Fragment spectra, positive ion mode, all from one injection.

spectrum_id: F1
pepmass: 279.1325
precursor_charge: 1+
86.0968[377] = C5H12N+
105.0699[659] = C8H9+
114.0551[697] = C5H8NO2+
120.0810[2272] = C8H10N+
129.0662[418] = C5H9N2O2+
130.0502[1428] = C5H8NO3+
149.0236[852] = C8H5O3+
166.0478[4526] = C6H9NNaO3+
204.1000[468] = C10H15NNaO2+ loss of C2H5NO2
216.1023[1052]
251.0681[410]
261.0738[979]
262.1084[566]
279.1321[10000] = C12H20N2NaO4+ precursor
Call: Ion C12H20N2NaO4+, likely [M+Na]+ of C12H20N2O4; structure open. Another ion of the same compound would help confirm this. (p = 0.79). Eluted at 136 s.

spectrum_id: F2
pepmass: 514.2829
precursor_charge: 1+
86.0967[2140] = C5H12N+
107.0860[1508] = C8H11+
126.0222[8843] = C2H8NO3S+
133.1015[1698] = C10H13+
208.0647[2742] = C7H14NO4S+
211.1487[2306] = C16H19+
225.1635[1783] = C17H21+
229.1592[2094] = C16H21O+
243.1749[2428] = C17H23O+
317.2260[1328] = C24H29+
335.2375[7334] = C24H31O+
353.2477[9824] = C24H33O2+
460.2527[2151] = C26H38NO4S+ loss of 3 H2O
478.2626[10000] = C26H40NO5S+ loss of 2 H2O
Call: [M+H]+ of C26H43NO7S; probably CC(CCC(=O)NCCS(=O)(=O)O)C1CCC2C3C(O)CC4CC(=O)CCC4(C)C3CC(O)C12C or a near isomer. Likely class: Steroids and steroid derivatives. (p = 0.72). Eluted at 155 s.

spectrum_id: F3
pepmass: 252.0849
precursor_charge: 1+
86.0966[602] = C5H12N+
97.0650[515] = C6H9O+
107.0857[592] = C8H11+
115.0755[1583] = C6H11O2+
116.0711[565] = C5H10NO2+
135.0806[551] = C9H11O+
138.0526[2522] = C5H9NNaO2+
143.0707[793] = C7H11O3+
153.0914[2462] = C9H13O2+ loss of CH2NNaO3
155.0316[522] = C5H8NaO4+ loss of C5H7NO
171.1017[2080] = C9H15O3+ loss of CNNaO2
199.0967[1539] = C10H15O4+ loss of NNaO
217.1074[1713]
252.0849[10000] = C10H15NNaO5+ precursor
Call: [M+Na]+ of C10H15NO5; best candidate, uncertain: 1-(4-carboxybutanoyl)pyrrolidine-2-carboxylic acid, O=C(O)CCCC(=O)N1CCCC1C(=O)O. Another ion of the same compound would help confirm this. (p = 0.67). Eluted at 124 s.

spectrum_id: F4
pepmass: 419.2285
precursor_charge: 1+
86.0966[10000] = C5H12N+
116.0707[3076] = C5H10NO2+
120.0811[3291] = C8H10N+
140.0706[3799] = C7H10NO2+
141.1024[6948] = C7H13N2O+
155.0824[2639] = C7H11N2O2+
159.0927[5874] = C10H11N2+
187.0878[2454] = C11H11N2O+
188.0708[8496] = C11H10NO2+
205.0981[4446] = C11H13N2O2+
272.1758[3904] = C16H22N3O+
276.1715[5942] = C15H22N3O2+
300.1711[3230] = C17H22N3O2+
304.1660[4316] = C16H22N3O3+
Call: Best ion formula, uncertain: C21H31N4O5+. (p = 0.52). Eluted at 132 s.
Possible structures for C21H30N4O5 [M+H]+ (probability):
- CC(C)CC(N)C(=O)NC(C(=O)NC(Cc1c[nH]c2ccccc12)C(=O)O)C(C)O, p=7%
- CC(C)CC(N)C(=O)NC(Cc1c[nH]c2ccccc12)C(=O)NC(C(=O)O)C(C)O, p=5%
- other, p=88%

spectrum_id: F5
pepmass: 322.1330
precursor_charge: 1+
81.0702[883] = C6H9+
107.0857[1063] = C8H11+
109.1015[1099] = C8H13+
123.0806[674] = C8H11O+
123.1169[750] = C9H15+
126.0223[2866] = C2H8NO3S+
133.1014[2466] = C10H13+
151.1119[7754] = C10H15O+
179.1069[10000] = C11H15O2+
187.0966[682] = C9H15O4+
276.1265[999] = C12H22NO4S+ loss of CH2O2
304.1214[2625] = C13H22NO5S+ loss of H2O
304.1571[644]
322.1320[1300] = C13H24NO6S+ precursor
Call: Best ion formula, uncertain: C13H24NO6S+. (p = 0.73). Eluted at 142 s.

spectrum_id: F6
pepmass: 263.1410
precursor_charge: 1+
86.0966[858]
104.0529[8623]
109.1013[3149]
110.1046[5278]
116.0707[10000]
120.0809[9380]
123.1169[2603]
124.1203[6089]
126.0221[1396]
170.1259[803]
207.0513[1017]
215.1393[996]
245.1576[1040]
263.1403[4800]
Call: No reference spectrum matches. No confident formula. By mass alone: 123.1169 C9H15+, 120.0809 C8H10N+, 116.0707 C5H10NO2+, 109.1013 C8H13+, 86.0966 C5H12N+. Eluted at 124 s.

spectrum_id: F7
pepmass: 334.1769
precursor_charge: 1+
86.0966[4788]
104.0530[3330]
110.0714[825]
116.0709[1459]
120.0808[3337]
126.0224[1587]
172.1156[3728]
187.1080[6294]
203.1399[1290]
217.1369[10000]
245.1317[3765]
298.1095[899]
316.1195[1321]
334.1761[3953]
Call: Best ion formula, uncertain: C17H24N3O4+. A better scan would help confirm this. Eluted at 123 s.

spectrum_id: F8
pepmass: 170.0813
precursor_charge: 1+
110.0601[377]
124.0507[595]
124.0760[410] = C7H10NO+ loss of CH2O2
126.0552[911] = C6H8NO2+ loss of C2H4O
134.0601[2334] = C8H8NO+ loss of 2 H2O
152.0454[333]
152.0708[10000] = C8H10NO2+ loss of H2O
170.0815[8242] = C8H12NO3+ precursor
Call: Likely pyridoxine, Cc1ncc(CO)c(CO)c1O (C8H11NO3, [M+H]+). Likely class: Pyridines and derivatives. (p = 0.77). Eluted at 35 s.
Possible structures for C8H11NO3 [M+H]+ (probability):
- pyridoxine, Cc1ncc(CO)c(CO)c1O, p=77%
- other, p=23%

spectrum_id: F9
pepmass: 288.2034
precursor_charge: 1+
84.0809[518] = C5H10N+
85.0285[509] = C4H5O2+
86.0966[2471] = C5H12N+
116.0709[2079] = C5H10NO2+
130.0979[742] = C5H12N3O+
152.0708[1080] = C8H10NO2+
156.1135[1047] = C7H14N3O+
158.0927[1136] = C6H12N3O2+
173.0923[438] = C7H13N2O3+
175.1191[6284] = C6H15N4O2+
183.1130[556] = C9H15N2O2+
253.1674[405] = C12H21N4O2+ loss of H2O + NH3
271.1775[1038] = C12H23N4O3+ loss of NH3
288.2036[10000] = C12H26N5O3+ precursor
Call: [M+H]+ of C12H25N5O3; probably isoleucylarginine, CCC(C)C(N)C(=O)NC(CCCN=C(N)N)C(=O)O or a near isomer. Likely class: Carboxylic acids and derivatives. (p = 0.73). Eluted at 45 s.
Possible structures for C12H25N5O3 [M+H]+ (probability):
- LR dipeptide, CC(C)CC(N)C(=O)NC(CCCN=C(N)N)C(=O)O, p=24%
- isoleucylarginine, CCC(C)C(N)C(=O)NC(CCCN=C(N)N)C(=O)O, p=13%
- other, p=63%

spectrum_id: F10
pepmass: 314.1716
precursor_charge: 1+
86.0967[2052] = C5H12N+
116.0707[2546] = C5H10NO2+
133.0322[2057]
141.1023[2358] = C7H13N2O+
151.0504[2505] = C7H7N2O2+
154.1228[10000] = C9H16NO+
155.1178[1797] = C8H15N2O+
169.0981[2471] = C8H13N2O2+
182.1180[8384] = C10H16NO2+
183.1133[2083] = C9H15N2O2+
197.0379[2161]
229.1548[5059] = C11H21N2O3+ loss of C3H3NO2
268.1290[7705] = C12H18N3O4+ loss of C2H6O
314.1746[3525] = C14H24N3O5+ precursor
Call: Best ion formula, uncertain: C14H24N3O5+. A better scan would help confirm this. (p = 0.75). Eluted at 132 s.

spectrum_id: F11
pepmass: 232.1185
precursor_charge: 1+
84.0447[384]
87.0442[2678] = C4H7O2+ from *CCCC(=O)O
115.0392[2292] = C5H7O3+ from *C(=O)CCCC(=O)O
118.0864[2372] = C5H12NO2+ from *NC(C(=O)O)C(C)C
123.0809[369]
130.0500[814] = C5H8NO3+ from *NC(=O)CCCC(=O)O
140.1068[834] = C8H14NO+ loss of C2H4O4
148.0609[591] = C5H10NO4+ loss of C5H8O
168.1021[10000] = C9H14NO2+ loss of CH2O2 + H2O
172.1332[407]
186.1126[1511] = C9H16NO3+ loss of CH2O2
196.0972[853] = C10H14NO3+ loss of 2 H2O
197.0814[432] = C10H13O4+ loss of H2O + NH3
214.1077[2161] = C10H16NO4+ loss of H2O
Call: Likely CC(C)C(NC(=O)CCCC(=O)O)C(=O)O (C10H17NO5, [M+H]+). Likely class: Carboxylic acids and derivatives. (p = 0.79). Eluted at 129 s.
Possible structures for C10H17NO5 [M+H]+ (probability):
- CC(C)C(NC(=O)CCCC(=O)O)C(=O)O, p=79%
- other, p=21%

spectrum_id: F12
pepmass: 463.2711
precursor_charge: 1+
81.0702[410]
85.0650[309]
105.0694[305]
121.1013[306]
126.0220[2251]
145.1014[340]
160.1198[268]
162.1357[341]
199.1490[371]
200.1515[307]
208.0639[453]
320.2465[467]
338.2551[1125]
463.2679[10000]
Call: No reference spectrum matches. No confident formula. By mass alone: 145.1014 C11H13+, 121.1013 C9H13+, 105.0694 C8H9+, 85.0650 C5H9O+, 81.0702 C6H9+. Eluted at 178 s.

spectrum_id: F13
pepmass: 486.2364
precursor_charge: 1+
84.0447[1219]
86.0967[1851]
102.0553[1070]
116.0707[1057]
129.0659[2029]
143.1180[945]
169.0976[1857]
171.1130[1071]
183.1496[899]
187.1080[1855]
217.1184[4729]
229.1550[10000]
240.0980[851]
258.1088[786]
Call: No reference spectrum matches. No confident formula. By mass alone: 169.0976 C8H13N2O2+, 143.1180 C7H15N2O+, 129.0659 C5H9N2O2+, 116.0707 C5H10NO2+, 102.0553 C4H8NO2+, 86.0967 C5H12N+, 84.0447 C4H6NO+. Eluted at 123 s.

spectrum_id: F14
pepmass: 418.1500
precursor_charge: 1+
116.0709[1879] = C5H10NO2+
120.0805[1792] = C8H10N+
147.0444[1881] = C9H7O2+
148.0521[2957] = C9H8O2+•
149.0601[1102] = C9H9O2+
207.0294[2340] = C10H7O5+
209.0449[6362] = C10H9O5+
232.0974[1667] = C13H14NO3+
263.1392[2383]
286.1804[1428] = C18H24NO2+
292.1188[1172] = C15H18NO5+
293.1213[2437]
303.2072[2798]
373.0923[10000] = C19H17O8+ loss of C2H7N
Call: Best ion formula, uncertain: C21H24NO8+. (p = 0.54). Eluted at 173 s.

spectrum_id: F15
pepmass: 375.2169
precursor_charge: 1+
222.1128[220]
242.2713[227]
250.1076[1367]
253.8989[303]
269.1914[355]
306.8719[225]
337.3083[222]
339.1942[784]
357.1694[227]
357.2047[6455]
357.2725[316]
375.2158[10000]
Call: Best ion formula, uncertain: C22H31O5+. The call may need more than this one scan. Eluted at 181 s.

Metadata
Sample origin: Mus musculus
Instrument: Q Exactive
Material: feces
Project: IHCair BSH mouse fecal QE
